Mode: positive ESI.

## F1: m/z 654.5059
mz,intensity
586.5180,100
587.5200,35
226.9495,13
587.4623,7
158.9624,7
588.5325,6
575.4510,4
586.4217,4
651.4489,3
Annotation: Likely inorganic or metal-containing ion. Estimated probability 0.80. RT = 656 s

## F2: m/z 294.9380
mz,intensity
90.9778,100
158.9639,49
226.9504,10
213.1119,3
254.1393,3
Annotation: Likely inorganic or metal-containing ion. Estimated probability 0.80. RT = 732 s

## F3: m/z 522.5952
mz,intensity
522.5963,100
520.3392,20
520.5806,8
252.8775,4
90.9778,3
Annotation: Ion formula C36H76N+; adduct and structure open. This scan alone may not settle the call. RT = 703 s

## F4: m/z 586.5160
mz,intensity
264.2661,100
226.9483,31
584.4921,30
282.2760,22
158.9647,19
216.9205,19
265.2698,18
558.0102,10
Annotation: Best ion formula, uncertain: C38H68NO3+. This scan alone may not settle the call. Some main peaks are unassigned, so the spectrum may be mixed. RT = 622 s

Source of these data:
Source: Mus musculus
MS platform: impact
Preparation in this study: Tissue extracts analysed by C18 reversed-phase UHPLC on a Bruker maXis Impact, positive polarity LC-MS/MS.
Run details: treatment: Candida colonization; method: C18 RP-UHPLC positive maXis Impact; material: cervix
MassIVE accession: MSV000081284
